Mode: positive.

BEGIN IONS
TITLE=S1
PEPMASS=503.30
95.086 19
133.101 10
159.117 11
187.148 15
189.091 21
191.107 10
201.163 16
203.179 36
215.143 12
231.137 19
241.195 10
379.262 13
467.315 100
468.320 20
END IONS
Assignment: Fragments with one fitting formula: 159.117 C12H15+, 95.086 C7H11+. Formula: undetermined. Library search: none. Retention 4.3 min.

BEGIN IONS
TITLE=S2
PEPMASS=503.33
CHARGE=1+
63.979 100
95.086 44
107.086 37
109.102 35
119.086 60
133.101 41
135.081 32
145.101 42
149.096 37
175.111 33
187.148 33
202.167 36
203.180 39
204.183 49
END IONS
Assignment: Fragments with one fitting formula: 149.096 C10H13O+, 145.101 C11H13+, 135.081 C9H11O+, 119.086 C9H11+, 109.102 C8H13+, 107.086 C8H11+, 95.086 C7H11+. Formula: undetermined. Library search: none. Retention 4.4 min.

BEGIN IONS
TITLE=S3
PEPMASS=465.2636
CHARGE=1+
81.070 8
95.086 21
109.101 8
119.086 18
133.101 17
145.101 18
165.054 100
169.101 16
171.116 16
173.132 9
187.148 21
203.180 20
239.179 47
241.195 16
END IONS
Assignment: Fragments with one fitting formula: 173.132 C13H17+, 145.101 C11H13+, 119.086 C9H11+, 109.101 C8H13+, 95.086 C7H11+, 81.070 C6H9+. Formula: undetermined. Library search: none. Retention 4.4 min.

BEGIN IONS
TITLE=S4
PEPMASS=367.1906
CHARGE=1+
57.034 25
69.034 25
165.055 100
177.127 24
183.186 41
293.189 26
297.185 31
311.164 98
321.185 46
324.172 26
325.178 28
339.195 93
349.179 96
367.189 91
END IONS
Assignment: Fragments with one fitting formula: 69.034 C4H5O+, 57.034 C3H5O+. Formula: undetermined. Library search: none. Retention 4.5 min.

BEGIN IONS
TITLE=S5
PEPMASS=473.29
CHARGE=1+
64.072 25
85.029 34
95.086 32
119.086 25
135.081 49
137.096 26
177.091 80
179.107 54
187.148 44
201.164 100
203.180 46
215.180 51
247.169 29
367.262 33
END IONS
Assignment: Fragments with one fitting formula: 137.096 C9H13O+, 135.081 C9H11O+, 119.086 C9H11+, 95.086 C7H11+, 85.029 C4H5O2+. Formula: undetermined. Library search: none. Retention 4.5 min.

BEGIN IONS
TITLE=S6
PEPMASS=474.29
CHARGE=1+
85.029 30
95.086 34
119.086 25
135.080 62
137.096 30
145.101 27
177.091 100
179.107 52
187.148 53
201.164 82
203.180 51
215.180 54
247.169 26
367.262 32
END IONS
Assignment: Fragments with one fitting formula: 145.101 C11H13+, 137.096 C9H13O+, 135.080 C9H11O+, 119.086 C9H11+, 95.086 C7H11+, 85.029 C4H5O2+. Formula: undetermined. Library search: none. Retention 4.5 min.

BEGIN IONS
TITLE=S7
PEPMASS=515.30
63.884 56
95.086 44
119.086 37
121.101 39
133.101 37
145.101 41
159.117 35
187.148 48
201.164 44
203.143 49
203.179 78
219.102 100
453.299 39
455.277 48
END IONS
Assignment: Fragments with one fitting formula: 159.117 C12H15+, 145.101 C11H13+, 119.086 C9H11+, 95.086 C7H11+. Formula: undetermined. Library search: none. Retention 4.7 min.

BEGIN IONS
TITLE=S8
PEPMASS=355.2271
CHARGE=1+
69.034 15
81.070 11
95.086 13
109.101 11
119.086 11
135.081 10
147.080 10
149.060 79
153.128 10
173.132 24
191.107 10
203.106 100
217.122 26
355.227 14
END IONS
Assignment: Fragments with one fitting formula: 173.132 C13H17+, 153.128 C10H17O+, 147.080 C10H11O+, 135.081 C9H11O+, 119.086 C9H11+, 109.101 C8H13+, 95.086 C7H11+, 81.070 C6H9+, 69.034 C4H5O+. Formula: undetermined. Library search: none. Retention 4.7 min.

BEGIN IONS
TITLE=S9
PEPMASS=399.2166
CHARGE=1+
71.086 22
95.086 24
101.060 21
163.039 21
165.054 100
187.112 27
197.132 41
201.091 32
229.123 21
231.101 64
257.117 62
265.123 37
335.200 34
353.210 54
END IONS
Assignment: Fragments with one fitting formula: 101.060 C5H9O2+, 95.086 C7H11+, 71.086 C5H11+. Formula: undetermined. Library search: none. Retention 4.7 min.

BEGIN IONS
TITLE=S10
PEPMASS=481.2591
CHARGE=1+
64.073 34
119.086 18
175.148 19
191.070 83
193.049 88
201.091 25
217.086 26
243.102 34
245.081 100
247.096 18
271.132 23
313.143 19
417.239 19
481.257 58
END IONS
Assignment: Fragments with one fitting formula: 119.086 C9H11+. Formula: undetermined. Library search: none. Retention 4.8 min.

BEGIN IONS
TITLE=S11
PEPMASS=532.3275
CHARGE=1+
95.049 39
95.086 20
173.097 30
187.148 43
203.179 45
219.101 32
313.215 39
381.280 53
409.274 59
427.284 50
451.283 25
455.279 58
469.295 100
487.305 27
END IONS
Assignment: Fragments with one fitting formula: 95.086 C7H11+, 95.049 C6H7O+. Formula: undetermined. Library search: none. Retention 4.9 min.

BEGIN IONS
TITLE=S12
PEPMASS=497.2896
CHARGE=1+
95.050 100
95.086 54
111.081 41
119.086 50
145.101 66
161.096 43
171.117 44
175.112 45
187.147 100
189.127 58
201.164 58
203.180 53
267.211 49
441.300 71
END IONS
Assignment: Fragments with one fitting formula: 171.117 C13H15+, 145.101 C11H13+, 119.086 C9H11+, 111.081 C7H11O+, 95.086 C7H11+, 95.050 C6H7O+. Formula: undetermined. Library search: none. Retention 4.9 min.

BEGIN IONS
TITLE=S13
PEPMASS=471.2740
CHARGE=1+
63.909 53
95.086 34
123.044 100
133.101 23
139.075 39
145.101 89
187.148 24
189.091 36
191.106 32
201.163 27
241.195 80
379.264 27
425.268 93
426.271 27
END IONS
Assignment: Fragments with one fitting formula: 145.101 C11H13+, 123.044 C7H7O2+, 95.086 C7H11+. Formula: undetermined. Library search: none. Retention 4.9 min.

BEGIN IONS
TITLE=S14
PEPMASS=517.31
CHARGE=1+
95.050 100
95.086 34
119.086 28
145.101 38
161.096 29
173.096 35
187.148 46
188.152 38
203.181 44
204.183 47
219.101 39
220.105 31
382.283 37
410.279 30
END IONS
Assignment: Fragments with one fitting formula: 145.101 C11H13+, 119.086 C9H11+, 95.086 C7H11+, 95.050 C6H7O+. Formula: undetermined. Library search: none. Retention 5.0 min.

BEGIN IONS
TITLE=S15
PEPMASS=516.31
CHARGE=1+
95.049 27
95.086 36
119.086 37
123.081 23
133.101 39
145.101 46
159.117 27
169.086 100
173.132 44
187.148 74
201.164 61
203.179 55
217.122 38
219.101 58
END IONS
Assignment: Fragments with one fitting formula: 173.132 C13H17+, 159.117 C12H15+, 145.101 C11H13+, 123.081 C8H11O+, 119.086 C9H11+, 95.086 C7H11+, 95.049 C6H7O+. Formula: undetermined. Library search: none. Retention 5.0 min.

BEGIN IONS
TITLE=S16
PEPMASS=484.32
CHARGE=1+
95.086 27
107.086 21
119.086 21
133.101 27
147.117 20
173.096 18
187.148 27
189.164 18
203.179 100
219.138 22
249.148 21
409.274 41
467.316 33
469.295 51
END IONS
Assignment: Fragments with one fitting formula: 147.117 C11H15+, 119.086 C9H11+, 107.086 C8H11+, 95.086 C7H11+. Formula: undetermined. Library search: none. Retention 5.0 min.

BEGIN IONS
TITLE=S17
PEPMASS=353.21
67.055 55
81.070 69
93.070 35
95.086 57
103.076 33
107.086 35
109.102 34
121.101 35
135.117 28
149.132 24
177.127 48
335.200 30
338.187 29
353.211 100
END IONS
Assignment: Fragments with one fitting formula: 149.132 C11H17+, 135.117 C10H15+, 109.102 C8H13+, 107.086 C8H11+, 103.076 C5H11O2+, 95.086 C7H11+, 93.070 C7H9+, 81.070 C6H9+, 67.055 C5H7+. Formula: undetermined. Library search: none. Retention 5.1 min.

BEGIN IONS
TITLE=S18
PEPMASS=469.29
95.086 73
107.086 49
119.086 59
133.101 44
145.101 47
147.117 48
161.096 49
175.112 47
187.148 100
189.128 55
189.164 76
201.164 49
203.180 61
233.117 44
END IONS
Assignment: Fragments with one fitting formula: 147.117 C11H15+, 145.101 C11H13+, 119.086 C9H11+, 107.086 C8H11+, 95.086 C7H11+. Formula: undetermined. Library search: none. Retention 5.2 min.

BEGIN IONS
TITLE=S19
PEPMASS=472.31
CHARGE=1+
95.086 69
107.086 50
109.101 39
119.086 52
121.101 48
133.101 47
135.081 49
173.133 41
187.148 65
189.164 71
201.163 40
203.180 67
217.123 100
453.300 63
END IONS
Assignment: Fragments with one fitting formula: 173.133 C13H17+, 135.081 C9H11O+, 119.086 C9H11+, 109.101 C8H13+, 107.086 C8H11+, 95.086 C7H11+. Formula: undetermined. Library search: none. Retention 5.2 min.

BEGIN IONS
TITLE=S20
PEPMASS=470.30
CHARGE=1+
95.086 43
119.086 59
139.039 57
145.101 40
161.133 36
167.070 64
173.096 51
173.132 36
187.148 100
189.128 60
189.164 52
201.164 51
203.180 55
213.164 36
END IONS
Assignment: Ion formula probably C29H41O5+. What was isolated is the M+1 isotope of that ion. Retention 5.3 min.

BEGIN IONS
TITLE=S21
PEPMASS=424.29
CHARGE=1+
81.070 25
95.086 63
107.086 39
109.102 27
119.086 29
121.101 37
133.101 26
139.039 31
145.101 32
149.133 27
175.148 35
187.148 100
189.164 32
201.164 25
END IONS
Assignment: Fragments with one fitting formula: 149.133 C11H17+, 145.101 C11H13+, 139.039 C7H7O3+, 119.086 C9H11+, 109.102 C8H13+, 107.086 C8H11+, 95.086 C7H11+, 81.070 C6H9+. Formula: undetermined. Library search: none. Retention 5.3 min.

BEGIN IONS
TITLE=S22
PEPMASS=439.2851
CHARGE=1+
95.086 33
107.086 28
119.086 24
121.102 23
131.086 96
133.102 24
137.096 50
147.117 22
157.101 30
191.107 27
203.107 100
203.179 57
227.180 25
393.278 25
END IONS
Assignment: Fragments with one fitting formula: 157.101 C12H13+, 147.117 C11H15+, 137.096 C9H13O+, 131.086 C10H11+, 119.086 C9H11+, 107.086 C8H11+, 95.086 C7H11+. Formula: undetermined. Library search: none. Retention 5.3 min.

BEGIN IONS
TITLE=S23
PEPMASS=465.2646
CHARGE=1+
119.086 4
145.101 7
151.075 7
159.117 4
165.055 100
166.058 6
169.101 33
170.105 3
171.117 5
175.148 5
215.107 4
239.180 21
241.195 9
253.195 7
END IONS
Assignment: Fragments with one fitting formula: 171.117 C13H15+, 169.101 C13H13+, 145.101 C11H13+. Formula: undetermined. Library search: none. Retention 5.3 min.

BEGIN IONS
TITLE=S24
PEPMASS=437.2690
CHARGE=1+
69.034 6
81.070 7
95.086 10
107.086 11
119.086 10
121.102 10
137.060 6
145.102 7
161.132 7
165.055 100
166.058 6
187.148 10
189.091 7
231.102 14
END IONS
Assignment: Fragments with one fitting formula: 161.132 C12H17+, 145.102 C11H13+, 119.086 C9H11+, 107.086 C8H11+, 95.086 C7H11+, 81.070 C6H9+, 69.034 C4H5O+. Formula: undetermined. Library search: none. Retention 5.4 min.

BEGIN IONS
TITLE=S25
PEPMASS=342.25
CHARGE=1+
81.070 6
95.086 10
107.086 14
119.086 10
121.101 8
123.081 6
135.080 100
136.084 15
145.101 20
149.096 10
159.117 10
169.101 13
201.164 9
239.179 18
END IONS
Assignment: Fragments with one fitting formula: 159.117 C12H15+, 149.096 C10H13O+, 145.101 C11H13+, 135.080 C9H11O+, 123.081 C8H11O+, 119.086 C9H11+, 107.086 C8H11+, 95.086 C7H11+, 81.070 C6H9+. Formula: undetermined. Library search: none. Retention 5.5 min.

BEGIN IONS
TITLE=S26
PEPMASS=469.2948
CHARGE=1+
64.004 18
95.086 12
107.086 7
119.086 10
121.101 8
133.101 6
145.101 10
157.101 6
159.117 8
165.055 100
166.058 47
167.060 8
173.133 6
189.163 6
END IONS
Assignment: Fragments with one fitting formula: 173.133 C13H17+, 159.117 C12H15+, 119.086 C9H11+, 107.086 C8H11+, 95.086 C7H11+. Formula: undetermined. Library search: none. Retention 5.6 min.

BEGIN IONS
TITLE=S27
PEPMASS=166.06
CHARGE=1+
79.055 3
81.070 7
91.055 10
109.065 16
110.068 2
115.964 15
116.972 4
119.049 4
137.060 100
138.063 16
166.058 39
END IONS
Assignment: Formula: undetermined. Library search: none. Retention 5.6 min.

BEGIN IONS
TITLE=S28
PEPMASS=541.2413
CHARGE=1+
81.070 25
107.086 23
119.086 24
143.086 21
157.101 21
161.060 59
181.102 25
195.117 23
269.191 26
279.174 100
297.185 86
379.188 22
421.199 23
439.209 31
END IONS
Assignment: Fragments with one fitting formula: 157.101 C12H13+, 143.086 C11H11+, 119.086 C9H11+, 107.086 C8H11+, 81.070 C6H9+. Formula: undetermined. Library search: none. Retention 5.6 min.

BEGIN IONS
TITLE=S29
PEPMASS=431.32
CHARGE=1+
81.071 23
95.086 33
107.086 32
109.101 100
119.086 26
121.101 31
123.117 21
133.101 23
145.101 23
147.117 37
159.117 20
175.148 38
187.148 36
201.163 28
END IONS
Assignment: Fragments with one fitting formula: 159.117 C12H15+, 147.117 C11H15+, 145.101 C11H13+, 123.117 C9H15+, 119.086 C9H11+, 109.101 C8H13+, 107.086 C8H11+, 95.086 C7H11+, 81.071 C6H9+. Formula: undetermined. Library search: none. Retention 5.6 min.

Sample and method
Organism or sample type: Euphorbiaceae
Instrument: Q-Exactive Plus
Preparation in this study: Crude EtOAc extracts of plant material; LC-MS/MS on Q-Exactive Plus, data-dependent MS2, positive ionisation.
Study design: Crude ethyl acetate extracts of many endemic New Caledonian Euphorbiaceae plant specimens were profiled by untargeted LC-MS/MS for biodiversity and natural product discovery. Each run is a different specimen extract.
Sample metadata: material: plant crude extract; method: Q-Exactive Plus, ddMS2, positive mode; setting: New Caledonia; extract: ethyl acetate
Dataset: New Caledonian Euphorbiaceae part2
